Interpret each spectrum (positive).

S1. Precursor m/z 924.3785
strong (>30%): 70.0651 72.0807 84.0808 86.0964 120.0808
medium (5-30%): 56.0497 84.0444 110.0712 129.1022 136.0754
Small ions: 136.0754 C8H10NO+, 110.0712 C5H8N3+, 86.0964 C5H12N+, 84.0808 C5H10N+, 84.0444 C4H6NO+, 72.0807 C4H10N+, 70.0651 C4H8N+, 56.0497 C3H6N+. Commonly read as 136.0754 (tyrosine immonium), 110.0712 (histidine immonium), 86.0964 (leucine or isoleucine immonium), though other structures fit. No confident formula. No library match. Retention time: 326 s.

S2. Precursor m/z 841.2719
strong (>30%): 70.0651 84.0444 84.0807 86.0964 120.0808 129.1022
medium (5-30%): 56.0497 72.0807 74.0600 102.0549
Small ions: 102.0549 C4H8NO2+, 86.0964 C5H12N+, 84.0807 C5H10N+, 84.0444 C4H6NO+, 74.0600 C3H8NO+, 72.0807 C4H10N+, 70.0651 C4H8N+, 56.0497 C3H6N+. Commonly read as 86.0964 (leucine or isoleucine immonium), 84.0807 (lysine or pipecolate immonium), 84.0444 (glutamate or glutamine fragment), though other structures fit. No confident formula. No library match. Retention time: 328 s.

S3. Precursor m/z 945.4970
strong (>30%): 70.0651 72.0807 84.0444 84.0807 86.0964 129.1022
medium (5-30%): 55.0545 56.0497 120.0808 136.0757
Small ions: 136.0757 C8H10NO+, 86.0964 C5H12N+, 84.0807 C5H10N+, 84.0444 C4H6NO+, 72.0807 C4H10N+, 70.0651 C4H8N+, 56.0497 C3H6N+, 55.0545 C4H7+. Commonly read as 136.0757 (tyrosine immonium), 86.0964 (leucine or isoleucine immonium), 84.0807 (lysine or pipecolate immonium), though other structures fit. No confident formula. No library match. Retention time: 327 s.

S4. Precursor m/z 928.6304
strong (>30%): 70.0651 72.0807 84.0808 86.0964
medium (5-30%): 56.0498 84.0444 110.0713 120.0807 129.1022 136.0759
Small ions: 136.0759 C8H10NO+, 110.0713 C5H8N3+, 86.0964 C5H12N+, 84.0808 C5H10N+, 84.0444 C4H6NO+, 72.0807 C4H10N+, 70.0651 C4H8N+, 56.0498 C3H6N+. Commonly read as 110.0713 (histidine immonium), 86.0964 (leucine or isoleucine immonium), 84.0808 (lysine or pipecolate immonium), though other structures fit. No confident formula. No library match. Retention time: 320 s.

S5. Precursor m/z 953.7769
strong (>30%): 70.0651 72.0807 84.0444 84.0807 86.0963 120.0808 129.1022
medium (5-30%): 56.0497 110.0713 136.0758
Small ions: 136.0758 C8H10NO+, 110.0713 C5H8N3+, 86.0963 C5H12N+, 84.0807 C5H10N+, 84.0444 C4H6NO+, 72.0807 C4H10N+, 70.0651 C4H8N+, 56.0497 C3H6N+. Commonly read as 136.0758 (tyrosine immonium), 110.0713 (histidine immonium), 86.0963 (leucine or isoleucine immonium), though other structures fit. No confident formula. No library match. Retention time: 320 s.

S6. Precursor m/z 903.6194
strong (>30%): 70.0651 [C4H8N+] 84.0443 [C4H6NO+] 84.0807 [C5H10N+] 86.0964 [C5H12N+] 120.0808
medium (5-30%): 56.0497 [C3H6N+] 72.0808 [C4H10N+] 110.0714 [C5H8N3+] 129.1023 136.0759 [C8H10NO+]
Ion formula probably C48H83N6O10+. This ion alone may not settle the call. Confidence 0.72. Retention time: 320 s.

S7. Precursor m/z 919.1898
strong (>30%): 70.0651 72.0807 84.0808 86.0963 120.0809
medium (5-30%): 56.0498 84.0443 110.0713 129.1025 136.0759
Small ions: 136.0759 C8H10NO+, 110.0713 C5H8N3+, 86.0963 C5H12N+, 84.0808 C5H10N+, 84.0443 C4H6NO+, 72.0807 C4H10N+, 70.0651 C4H8N+, 56.0498 C3H6N+. Commonly read as 136.0759 (tyrosine immonium), 110.0713 (histidine immonium), 86.0963 (leucine or isoleucine immonium), though other structures fit. No confident formula. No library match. Retention time: 321 s.

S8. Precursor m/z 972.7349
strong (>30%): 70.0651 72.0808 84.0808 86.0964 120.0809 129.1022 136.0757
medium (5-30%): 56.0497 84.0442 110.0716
Small ions: 136.0757 C8H10NO+, 86.0964 C5H12N+, 84.0808 C5H10N+, 84.0442 C4H6NO+, 72.0808 C4H10N+, 70.0651 C4H8N+, 56.0497 C3H6N+. Commonly read as 136.0757 (tyrosine immonium), 86.0964 (leucine or isoleucine immonium), 84.0808 (lysine or pipecolate immonium), though other structures fit. No confident formula. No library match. Retention time: 327 s.

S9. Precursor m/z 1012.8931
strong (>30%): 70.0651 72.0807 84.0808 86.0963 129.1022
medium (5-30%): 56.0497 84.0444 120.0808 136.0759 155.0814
Small ions: 155.0814 C7H11N2O2+, 136.0759 C8H10NO+, 86.0963 C5H12N+, 84.0808 C5H10N+, 84.0444 C4H6NO+, 72.0807 C4H10N+, 70.0651 C4H8N+, 56.0497 C3H6N+. Commonly read as 136.0759 (tyrosine immonium), 86.0963 (leucine or isoleucine immonium), 84.0808 (lysine or pipecolate immonium), though other structures fit. No confident formula. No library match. Retention time: 327 s.

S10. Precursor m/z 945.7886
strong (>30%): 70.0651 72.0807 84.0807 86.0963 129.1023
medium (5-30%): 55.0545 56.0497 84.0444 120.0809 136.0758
Small ions: 136.0758 C8H10NO+, 86.0963 C5H12N+, 84.0807 C5H10N+, 84.0444 C4H6NO+, 72.0807 C4H10N+, 70.0651 C4H8N+, 56.0497 C3H6N+, 55.0545 C4H7+. Commonly read as 136.0758 (tyrosine immonium), 86.0963 (leucine or isoleucine immonium), 84.0807 (lysine or pipecolate immonium), though other structures fit. No confident formula. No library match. Retention time: 328 s.

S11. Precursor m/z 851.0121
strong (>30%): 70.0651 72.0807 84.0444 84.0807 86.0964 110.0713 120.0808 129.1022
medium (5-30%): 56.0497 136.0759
Small ions: 136.0759 C8H10NO+, 110.0713 C5H8N3+, 86.0964 C5H12N+, 84.0807 C5H10N+, 84.0444 C4H6NO+, 72.0807 C4H10N+, 70.0651 C4H8N+, 56.0497 C3H6N+. Commonly read as 136.0759 (tyrosine immonium), 110.0713 (histidine immonium), 86.0964 (leucine or isoleucine immonium), though other structures fit. No confident formula. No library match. Retention time: 321 s.

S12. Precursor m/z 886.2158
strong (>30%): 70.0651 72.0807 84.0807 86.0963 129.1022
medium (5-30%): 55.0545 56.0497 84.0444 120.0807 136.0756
Small ions: 136.0756 C8H10NO+, 86.0963 C5H12N+, 84.0807 C5H10N+, 84.0444 C4H6NO+, 72.0807 C4H10N+, 70.0651 C4H8N+, 56.0497 C3H6N+, 55.0545 C4H7+. Commonly read as 136.0756 (tyrosine immonium), 86.0963 (leucine or isoleucine immonium), 84.0807 (lysine or pipecolate immonium), though other structures fit. No confident formula. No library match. Retention time: 326 s.

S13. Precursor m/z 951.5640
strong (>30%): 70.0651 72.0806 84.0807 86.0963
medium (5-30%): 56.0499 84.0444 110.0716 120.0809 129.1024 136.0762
Small ions: 136.0762 C8H10NO+, 86.0963 C5H12N+, 84.0807 C5H10N+, 84.0444 C4H6NO+, 72.0806 C4H10N+, 70.0651 C4H8N+, 56.0499 C3H6N+. Commonly read as 136.0762 (tyrosine immonium), 86.0963 (leucine or isoleucine immonium), 84.0807 (lysine or pipecolate immonium), though other structures fit. No confident formula. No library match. Retention time: 322 s.

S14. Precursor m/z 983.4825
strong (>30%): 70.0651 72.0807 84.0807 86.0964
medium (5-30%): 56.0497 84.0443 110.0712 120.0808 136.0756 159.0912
Small ions: 159.0912 C10H11N2+, 136.0756 C8H10NO+, 110.0712 C5H8N3+, 86.0964 C5H12N+, 84.0807 C5H10N+, 84.0443 C4H6NO+, 72.0807 C4H10N+, 70.0651 C4H8N+, 56.0497 C3H6N+. Commonly read as 136.0756 (tyrosine immonium), 110.0712 (histidine immonium), 86.0964 (leucine or isoleucine immonium), though other structures fit. No confident formula. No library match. Retention time: 321 s.

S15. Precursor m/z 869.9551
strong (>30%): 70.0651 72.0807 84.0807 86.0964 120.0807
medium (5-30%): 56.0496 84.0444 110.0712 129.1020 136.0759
Small ions: 136.0759 C8H10NO+, 110.0712 C5H8N3+, 86.0964 C5H12N+, 84.0807 C5H10N+, 84.0444 C4H6NO+, 72.0807 C4H10N+, 70.0651 C4H8N+, 56.0496 C3H6N+. Commonly read as 136.0759 (tyrosine immonium), 110.0712 (histidine immonium), 86.0964 (leucine or isoleucine immonium), though other structures fit. No confident formula. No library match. Retention time: 329 s.

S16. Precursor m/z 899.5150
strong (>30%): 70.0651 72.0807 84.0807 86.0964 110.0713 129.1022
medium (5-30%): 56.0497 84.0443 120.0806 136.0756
Small ions: 136.0756 C8H10NO+, 110.0713 C5H8N3+, 86.0964 C5H12N+, 84.0807 C5H10N+, 84.0443 C4H6NO+, 72.0807 C4H10N+, 70.0651 C4H8N+, 56.0497 C3H6N+. Commonly read as 136.0756 (tyrosine immonium), 110.0713 (histidine immonium), 86.0964 (leucine or isoleucine immonium), though other structures fit. No confident formula. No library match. Retention time: 326 s.

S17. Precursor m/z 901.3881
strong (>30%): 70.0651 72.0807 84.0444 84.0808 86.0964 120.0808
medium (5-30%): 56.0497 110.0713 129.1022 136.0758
Small ions: 136.0758 C8H10NO+, 110.0713 C5H8N3+, 86.0964 C5H12N+, 84.0808 C5H10N+, 84.0444 C4H6NO+, 72.0807 C4H10N+, 70.0651 C4H8N+, 56.0497 C3H6N+. Commonly read as 136.0758 (tyrosine immonium), 110.0713 (histidine immonium), 86.0964 (leucine or isoleucine immonium), though other structures fit. No confident formula. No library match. Retention time: 321 s.

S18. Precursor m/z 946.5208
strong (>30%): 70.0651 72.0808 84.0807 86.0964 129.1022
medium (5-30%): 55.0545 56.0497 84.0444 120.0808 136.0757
Small ions: 136.0757 C8H10NO+, 86.0964 C5H12N+, 84.0807 C5H10N+, 84.0444 C4H6NO+, 72.0808 C4H10N+, 70.0651 C4H8N+, 56.0497 C3H6N+, 55.0545 C4H7+. Commonly read as 136.0757 (tyrosine immonium), 86.0964 (leucine or isoleucine immonium), 84.0807 (lysine or pipecolate immonium), though other structures fit. No confident formula. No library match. Retention time: 327 s.

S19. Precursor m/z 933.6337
strong (>30%): 70.0651 [C4H8N+] 72.0808 [C4H10N+] 84.0807 [C5H10N+] 86.0963 [C5H12N+] 120.0808
medium (5-30%): 56.0497 [C3H6N+] 84.0444 [C4H6NO+] 110.0713 129.1024 136.0755 [C8H10NO+]
Tentatively the lipid CAR 18:2;O2 (C25H45NO6, [2M+Na]+). This ion alone may not settle the call. Confidence 0.67. Retention time: 329 s.

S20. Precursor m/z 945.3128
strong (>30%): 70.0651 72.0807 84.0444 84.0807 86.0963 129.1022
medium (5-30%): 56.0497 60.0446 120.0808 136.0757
Small ions: 136.0757 C8H10NO+, 86.0963 C5H12N+, 84.0807 C5H10N+, 84.0444 C4H6NO+, 72.0807 C4H10N+, 70.0651 C4H8N+, 60.0446 C2H6NO+, 56.0497 C3H6N+. Commonly read as 136.0757 (tyrosine immonium), 86.0963 (leucine or isoleucine immonium), 84.0807 (lysine or pipecolate immonium), though other structures fit. No confident formula. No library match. Retention time: 325 s.

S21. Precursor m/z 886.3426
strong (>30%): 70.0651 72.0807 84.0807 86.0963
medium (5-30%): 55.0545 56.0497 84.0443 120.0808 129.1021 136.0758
Small ions: 136.0758 C8H10NO+, 86.0963 C5H12N+, 84.0807 C5H10N+, 84.0443 C4H6NO+, 72.0807 C4H10N+, 70.0651 C4H8N+, 56.0497 C3H6N+, 55.0545 C4H7+. Commonly read as 136.0758 (tyrosine immonium), 86.0963 (leucine or isoleucine immonium), 84.0807 (lysine or pipecolate immonium), though other structures fit. No confident formula. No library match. Retention time: 325 s.

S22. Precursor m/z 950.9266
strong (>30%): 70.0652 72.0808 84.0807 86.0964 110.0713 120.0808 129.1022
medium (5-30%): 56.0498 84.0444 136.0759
Small ions: 136.0759 C8H10NO+, 110.0713 C5H8N3+, 86.0964 C5H12N+, 84.0807 C5H10N+, 84.0444 C4H6NO+, 72.0808 C4H10N+, 70.0652 C4H8N+, 56.0498 C3H6N+. Commonly read as 136.0759 (tyrosine immonium), 110.0713 (histidine immonium), 86.0964 (leucine or isoleucine immonium), though other structures fit. No confident formula. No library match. Retention time: 327 s.

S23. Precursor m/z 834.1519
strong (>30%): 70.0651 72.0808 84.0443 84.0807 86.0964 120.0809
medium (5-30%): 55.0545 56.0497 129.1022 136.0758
Small ions: 136.0758 C8H10NO+, 86.0964 C5H12N+, 84.0807 C5H10N+, 84.0443 C4H6NO+, 72.0808 C4H10N+, 70.0651 C4H8N+, 56.0497 C3H6N+, 55.0545 C4H7+. Commonly read as 136.0758 (tyrosine immonium), 86.0964 (leucine or isoleucine immonium), 84.0807 (lysine or pipecolate immonium), though other structures fit. No confident formula. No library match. Retention time: 325 s.

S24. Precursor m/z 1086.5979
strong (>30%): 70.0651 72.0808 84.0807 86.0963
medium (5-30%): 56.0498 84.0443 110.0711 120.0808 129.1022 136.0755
Small ions: 136.0755 C8H10NO+, 110.0711 C5H8N3+, 86.0963 C5H12N+, 84.0807 C5H10N+, 84.0443 C4H6NO+, 72.0808 C4H10N+, 70.0651 C4H8N+, 56.0498 C3H6N+. Commonly read as 136.0755 (tyrosine immonium), 110.0711 (histidine immonium), 86.0963 (leucine or isoleucine immonium), though other structures fit. No confident formula. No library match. Retention time: 321 s.

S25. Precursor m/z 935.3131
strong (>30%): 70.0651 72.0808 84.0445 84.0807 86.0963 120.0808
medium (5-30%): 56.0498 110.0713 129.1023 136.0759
Small ions: 136.0759 C8H10NO+, 110.0713 C5H8N3+, 86.0963 C5H12N+, 84.0807 C5H10N+, 84.0445 C4H6NO+, 72.0808 C4H10N+, 70.0651 C4H8N+, 56.0498 C3H6N+. Commonly read as 136.0759 (tyrosine immonium), 110.0713 (histidine immonium), 86.0963 (leucine or isoleucine immonium), though other structures fit. No confident formula. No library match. Retention time: 325 s.

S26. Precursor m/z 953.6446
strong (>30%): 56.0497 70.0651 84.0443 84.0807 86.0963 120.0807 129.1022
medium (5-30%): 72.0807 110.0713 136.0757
Small ions: 136.0757 C8H10NO+, 110.0713 C5H8N3+, 86.0963 C5H12N+, 84.0807 C5H10N+, 84.0443 C4H6NO+, 72.0807 C4H10N+, 70.0651 C4H8N+, 56.0497 C3H6N+. Commonly read as 136.0757 (tyrosine immonium), 110.0713 (histidine immonium), 86.0963 (leucine or isoleucine immonium), though other structures fit. No confident formula. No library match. Retention time: 325 s.

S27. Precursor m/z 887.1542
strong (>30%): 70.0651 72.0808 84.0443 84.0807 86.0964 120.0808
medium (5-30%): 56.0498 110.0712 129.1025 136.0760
Small ions: 136.0760 C8H10NO+, 110.0712 C5H8N3+, 86.0964 C5H12N+, 84.0807 C5H10N+, 84.0443 C4H6NO+, 72.0808 C4H10N+, 70.0651 C4H8N+, 56.0498 C3H6N+. Commonly read as 136.0760 (tyrosine immonium), 110.0712 (histidine immonium), 86.0964 (leucine or isoleucine immonium), though other structures fit. No confident formula. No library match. Retention time: 321 s.

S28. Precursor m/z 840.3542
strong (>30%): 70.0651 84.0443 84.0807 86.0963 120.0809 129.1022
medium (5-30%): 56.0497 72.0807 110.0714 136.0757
Small ions: 136.0757 C8H10NO+, 110.0714 C5H8N3+, 86.0963 C5H12N+, 84.0807 C5H10N+, 84.0443 C4H6NO+, 72.0807 C4H10N+, 70.0651 C4H8N+, 56.0497 C3H6N+. Commonly read as 136.0757 (tyrosine immonium), 110.0714 (histidine immonium), 86.0963 (leucine or isoleucine immonium), though other structures fit. No confident formula. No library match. Retention time: 324 s.

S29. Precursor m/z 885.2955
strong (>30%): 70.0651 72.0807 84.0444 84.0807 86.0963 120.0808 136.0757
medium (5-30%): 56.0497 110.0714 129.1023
Small ions: 136.0757 C8H10NO+, 110.0714 C5H8N3+, 86.0963 C5H12N+, 84.0807 C5H10N+, 84.0444 C4H6NO+, 72.0807 C4H10N+, 70.0651 C4H8N+, 56.0497 C3H6N+. Commonly read as 136.0757 (tyrosine immonium), 110.0714 (histidine immonium), 86.0963 (leucine or isoleucine immonium), though other structures fit. No confident formula. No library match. Retention time: 328 s.

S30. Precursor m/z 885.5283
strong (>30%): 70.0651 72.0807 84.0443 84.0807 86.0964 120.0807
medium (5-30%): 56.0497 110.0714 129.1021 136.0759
Small ions: 136.0759 C8H10NO+, 110.0714 C5H8N3+, 86.0964 C5H12N+, 84.0807 C5H10N+, 84.0443 C4H6NO+, 72.0807 C4H10N+, 70.0651 C4H8N+, 56.0497 C3H6N+. Commonly read as 136.0759 (tyrosine immonium), 110.0714 (histidine immonium), 86.0964 (leucine or isoleucine immonium), though other structures fit. No confident formula. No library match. Retention time: 319 s.

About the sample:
Source: Mus musculus
Instrument: Q Exactive
Study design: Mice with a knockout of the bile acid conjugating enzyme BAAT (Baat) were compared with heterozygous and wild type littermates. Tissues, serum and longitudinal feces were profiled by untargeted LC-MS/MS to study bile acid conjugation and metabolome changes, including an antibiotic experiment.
This injection: extract: 70% methanol; material: liver
Project: BAAT knockout mouse metabolome
Tags: Mouse, bile acid, BAAT
Repository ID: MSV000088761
